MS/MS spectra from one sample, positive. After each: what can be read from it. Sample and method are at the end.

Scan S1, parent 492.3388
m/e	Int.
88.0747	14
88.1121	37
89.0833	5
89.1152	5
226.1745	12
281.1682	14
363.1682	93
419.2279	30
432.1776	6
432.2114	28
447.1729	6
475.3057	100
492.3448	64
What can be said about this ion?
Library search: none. Formula: undetermined. Small ions: 88.1121 C5H14N+, 88.0747 C4H10NO+. tR 88 s.

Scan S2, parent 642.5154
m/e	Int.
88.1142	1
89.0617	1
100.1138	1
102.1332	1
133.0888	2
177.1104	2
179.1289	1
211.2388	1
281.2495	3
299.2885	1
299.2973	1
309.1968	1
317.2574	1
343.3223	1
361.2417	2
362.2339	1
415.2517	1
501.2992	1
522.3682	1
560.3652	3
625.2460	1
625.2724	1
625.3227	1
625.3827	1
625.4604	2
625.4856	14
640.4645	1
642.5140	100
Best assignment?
Tentatively CCCCCCCCCCCCCCCOCCOCCOCCOCCOCCOCCOCCOCCOCCO or a related isomer (C33H68O10, [M+NH4]+). This scan alone may not settle the call. (p = 0.55). tR 169 s.
Peak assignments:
  179.1289 = C8H19O4+
  281.2495 = C18H33O2+
  343.3223 = C21H43O3+
  415.2517 = C18H39O10+
  625.4856 = C33H69O10+ loss of NH3
  642.5140 = precursor
Possible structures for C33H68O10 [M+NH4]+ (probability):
  0.55 CCCCCCCCCCCCCCCOCCOCCOCCOCCOCCOCCOCCOCCOCCO
  0.45 other

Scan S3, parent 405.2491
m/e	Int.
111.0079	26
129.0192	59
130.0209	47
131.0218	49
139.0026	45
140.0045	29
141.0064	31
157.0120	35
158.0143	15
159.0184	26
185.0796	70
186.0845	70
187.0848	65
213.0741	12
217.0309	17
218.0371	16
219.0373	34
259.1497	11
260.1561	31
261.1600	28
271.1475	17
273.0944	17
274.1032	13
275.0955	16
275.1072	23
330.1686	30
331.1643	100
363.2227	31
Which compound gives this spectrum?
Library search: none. Formula: undetermined. Small ions: 129.0192 C5H5O4+, 111.0079 C5H3O3+. tR 90 s.

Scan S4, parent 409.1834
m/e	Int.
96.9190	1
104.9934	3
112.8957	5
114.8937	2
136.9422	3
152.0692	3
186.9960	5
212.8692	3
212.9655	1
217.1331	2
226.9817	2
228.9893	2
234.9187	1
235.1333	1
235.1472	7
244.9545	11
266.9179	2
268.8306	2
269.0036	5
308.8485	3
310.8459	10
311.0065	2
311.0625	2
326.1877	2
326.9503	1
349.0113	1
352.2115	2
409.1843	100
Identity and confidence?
Tentative composition C16H34KO9+. This ion alone may not settle the call. tR 23 s.

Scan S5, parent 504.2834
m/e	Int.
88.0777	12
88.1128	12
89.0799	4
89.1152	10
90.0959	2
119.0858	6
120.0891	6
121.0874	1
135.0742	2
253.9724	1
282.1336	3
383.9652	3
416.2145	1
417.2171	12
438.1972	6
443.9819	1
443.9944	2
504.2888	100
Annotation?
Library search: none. Formula: undetermined. Small ions: 119.0858 C9H11+, 88.1128 C5H14N+. tR 35 s.

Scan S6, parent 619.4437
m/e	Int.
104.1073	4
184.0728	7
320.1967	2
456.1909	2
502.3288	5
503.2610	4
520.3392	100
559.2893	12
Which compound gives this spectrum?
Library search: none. Formula candidates: C32H64N2O7P+, score 0.09. tR 80 s.

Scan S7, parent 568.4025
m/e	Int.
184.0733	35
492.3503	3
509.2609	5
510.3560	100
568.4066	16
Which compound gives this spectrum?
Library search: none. Formula candidates: C35H54NO5+, score 0.09. tR 107 s.

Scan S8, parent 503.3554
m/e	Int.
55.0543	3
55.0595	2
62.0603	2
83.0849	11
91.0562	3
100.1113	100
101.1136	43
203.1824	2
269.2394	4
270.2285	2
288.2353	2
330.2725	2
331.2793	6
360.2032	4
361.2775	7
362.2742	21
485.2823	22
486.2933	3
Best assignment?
Ion formula C25H52NaO8+; adduct and structure open. This ion alone may not settle the call. tR 83 s.

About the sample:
Organism: Homo sapiens
Material: plasma
Treatment: rest
Clinical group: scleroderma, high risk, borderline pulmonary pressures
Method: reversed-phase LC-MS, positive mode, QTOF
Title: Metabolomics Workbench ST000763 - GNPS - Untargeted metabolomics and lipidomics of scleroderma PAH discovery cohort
